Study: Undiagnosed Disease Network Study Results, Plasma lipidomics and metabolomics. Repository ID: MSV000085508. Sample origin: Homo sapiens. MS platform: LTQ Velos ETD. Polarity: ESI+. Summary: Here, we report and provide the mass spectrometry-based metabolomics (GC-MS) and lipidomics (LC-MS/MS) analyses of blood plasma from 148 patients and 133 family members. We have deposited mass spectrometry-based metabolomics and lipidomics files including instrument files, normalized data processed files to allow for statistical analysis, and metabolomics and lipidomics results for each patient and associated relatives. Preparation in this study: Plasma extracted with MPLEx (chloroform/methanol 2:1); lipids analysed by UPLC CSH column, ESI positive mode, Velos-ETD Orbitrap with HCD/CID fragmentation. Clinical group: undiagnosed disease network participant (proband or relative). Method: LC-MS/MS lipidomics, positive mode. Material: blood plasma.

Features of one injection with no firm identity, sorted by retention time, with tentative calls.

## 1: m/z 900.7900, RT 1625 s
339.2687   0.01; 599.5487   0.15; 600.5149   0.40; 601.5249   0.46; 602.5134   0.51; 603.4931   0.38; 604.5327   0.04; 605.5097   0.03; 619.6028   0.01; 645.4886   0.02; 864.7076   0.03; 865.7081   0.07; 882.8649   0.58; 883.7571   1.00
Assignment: Composition C57H104NO6+; not identified further. What was isolated is the M+2 isotope of that ion.

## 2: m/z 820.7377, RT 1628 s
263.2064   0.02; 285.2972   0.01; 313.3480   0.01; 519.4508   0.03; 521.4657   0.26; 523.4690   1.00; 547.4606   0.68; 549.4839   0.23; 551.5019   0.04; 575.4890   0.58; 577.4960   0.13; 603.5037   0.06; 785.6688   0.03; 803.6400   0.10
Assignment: Composition C51H98NO6+; not identified further.

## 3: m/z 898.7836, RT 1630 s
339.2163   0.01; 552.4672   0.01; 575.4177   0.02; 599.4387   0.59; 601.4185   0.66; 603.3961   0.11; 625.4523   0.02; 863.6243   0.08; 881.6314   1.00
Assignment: Best ion formula, uncertain: C57H104NO6+. This scan alone may not settle the call. Much of the strong signal is not assigned to this ion.

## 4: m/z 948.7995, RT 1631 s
293.2241   0.02; 311.2375   0.03; 339.2831   0.03; 575.4943   0.01; 601.6008   0.10; 603.5121   1.00 [C42H67O2+]; 625.5242   0.01; 627.4820   0.02; 649.4996   0.22; 651.5016   0.02; 913.7587   0.02; 931.7179   0.25
Assignment: Best ion formula, uncertain: C61H106NO6+.

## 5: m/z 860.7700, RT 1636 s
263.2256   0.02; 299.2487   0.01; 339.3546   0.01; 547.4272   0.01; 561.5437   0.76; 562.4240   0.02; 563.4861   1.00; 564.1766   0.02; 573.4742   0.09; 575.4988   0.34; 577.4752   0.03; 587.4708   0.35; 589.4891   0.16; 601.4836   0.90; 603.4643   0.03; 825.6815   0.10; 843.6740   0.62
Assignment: Composition C54H102NO6+; not identified further. Much of the strong signal is not assigned to this ion.

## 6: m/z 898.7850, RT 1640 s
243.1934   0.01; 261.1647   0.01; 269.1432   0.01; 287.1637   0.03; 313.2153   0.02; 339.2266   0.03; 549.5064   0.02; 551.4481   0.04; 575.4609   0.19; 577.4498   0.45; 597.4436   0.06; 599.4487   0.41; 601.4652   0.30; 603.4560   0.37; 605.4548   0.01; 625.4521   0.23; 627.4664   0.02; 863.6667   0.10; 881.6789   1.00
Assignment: Best ion formula, uncertain: C57H104NO6+.

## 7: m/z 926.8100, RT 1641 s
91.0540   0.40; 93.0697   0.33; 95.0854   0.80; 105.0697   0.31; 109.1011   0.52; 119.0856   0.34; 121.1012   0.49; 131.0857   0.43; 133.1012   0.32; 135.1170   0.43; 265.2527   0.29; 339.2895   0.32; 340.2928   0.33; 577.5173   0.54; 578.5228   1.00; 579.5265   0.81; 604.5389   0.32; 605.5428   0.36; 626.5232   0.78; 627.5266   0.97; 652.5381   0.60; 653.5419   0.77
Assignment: Composition C59H106NO6+; not identified further. Class: Glycerolipids. What was isolated is the M+2 isotope of that ion. Confidence 0.98.

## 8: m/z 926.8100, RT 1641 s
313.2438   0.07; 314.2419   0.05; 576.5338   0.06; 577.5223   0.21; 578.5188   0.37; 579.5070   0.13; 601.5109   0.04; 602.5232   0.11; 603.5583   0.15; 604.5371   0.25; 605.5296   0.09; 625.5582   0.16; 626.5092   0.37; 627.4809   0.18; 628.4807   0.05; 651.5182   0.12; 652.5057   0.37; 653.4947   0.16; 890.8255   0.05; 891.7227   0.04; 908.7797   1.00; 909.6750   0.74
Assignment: Best ion formula, uncertain: C59H106NO6+. What was isolated is the M+2 isotope of that ion.

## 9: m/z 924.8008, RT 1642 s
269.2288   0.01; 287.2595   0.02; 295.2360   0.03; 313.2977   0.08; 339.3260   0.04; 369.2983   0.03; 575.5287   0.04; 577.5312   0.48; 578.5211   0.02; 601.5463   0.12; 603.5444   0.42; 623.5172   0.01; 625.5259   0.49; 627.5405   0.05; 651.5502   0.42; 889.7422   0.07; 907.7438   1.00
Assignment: Best ion formula, uncertain: C59H106NO6+.

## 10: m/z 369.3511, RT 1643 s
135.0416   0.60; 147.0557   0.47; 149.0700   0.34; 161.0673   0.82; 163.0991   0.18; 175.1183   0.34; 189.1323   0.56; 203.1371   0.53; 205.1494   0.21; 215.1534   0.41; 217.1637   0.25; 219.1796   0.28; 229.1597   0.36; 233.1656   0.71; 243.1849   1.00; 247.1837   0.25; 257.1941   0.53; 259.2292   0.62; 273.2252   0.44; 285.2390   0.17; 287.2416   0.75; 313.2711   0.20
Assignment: Composition C27H45+; not identified further. This scan alone may not settle the call. Much of the strong signal is not assigned to this ion.

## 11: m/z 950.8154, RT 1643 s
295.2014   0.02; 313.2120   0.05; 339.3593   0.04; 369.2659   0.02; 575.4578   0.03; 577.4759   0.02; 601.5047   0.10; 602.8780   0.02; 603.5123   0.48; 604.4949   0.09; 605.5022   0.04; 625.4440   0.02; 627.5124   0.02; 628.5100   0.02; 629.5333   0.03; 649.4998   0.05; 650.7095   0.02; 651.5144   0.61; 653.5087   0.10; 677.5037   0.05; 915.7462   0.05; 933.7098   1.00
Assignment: Composition C61H108NO6+; not identified further. This scan alone may not settle the call. Much of the strong signal is not assigned to this ion.

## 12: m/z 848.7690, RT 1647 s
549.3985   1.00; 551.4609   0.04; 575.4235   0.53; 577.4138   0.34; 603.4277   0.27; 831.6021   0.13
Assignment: Best ion formula, uncertain: C53H102NO6+. This scan alone may not settle the call. Much of the strong signal is not assigned to this ion.

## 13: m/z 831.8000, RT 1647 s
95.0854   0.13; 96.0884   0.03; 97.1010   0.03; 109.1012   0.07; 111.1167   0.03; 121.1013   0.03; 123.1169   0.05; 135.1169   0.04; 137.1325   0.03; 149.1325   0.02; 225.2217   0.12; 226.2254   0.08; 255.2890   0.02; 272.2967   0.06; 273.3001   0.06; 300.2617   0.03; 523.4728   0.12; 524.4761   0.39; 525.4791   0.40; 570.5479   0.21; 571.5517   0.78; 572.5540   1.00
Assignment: Fragments with one fitting formula: 109.1012 C8H13+, 95.0854 C7H11+. Formula: undetermined. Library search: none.

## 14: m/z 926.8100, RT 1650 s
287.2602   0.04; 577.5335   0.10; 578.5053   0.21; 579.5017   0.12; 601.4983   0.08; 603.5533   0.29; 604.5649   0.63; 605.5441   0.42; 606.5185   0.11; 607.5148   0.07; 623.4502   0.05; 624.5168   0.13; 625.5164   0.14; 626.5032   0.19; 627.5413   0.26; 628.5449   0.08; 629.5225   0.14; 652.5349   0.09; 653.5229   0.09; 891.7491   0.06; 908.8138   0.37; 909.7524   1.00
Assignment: Best ion formula, uncertain: C59H106NO6+. What was isolated is the M+2 isotope of that ion.

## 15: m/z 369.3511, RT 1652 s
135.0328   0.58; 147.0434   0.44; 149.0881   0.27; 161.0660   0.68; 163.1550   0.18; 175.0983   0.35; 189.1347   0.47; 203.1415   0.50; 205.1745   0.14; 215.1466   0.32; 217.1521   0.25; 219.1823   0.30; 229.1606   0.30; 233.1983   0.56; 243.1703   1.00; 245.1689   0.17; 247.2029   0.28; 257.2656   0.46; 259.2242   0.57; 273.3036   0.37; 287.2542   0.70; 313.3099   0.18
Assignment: Composition C27H45+; not identified further. This scan alone may not settle the call. Much of the strong signal is not assigned to this ion.
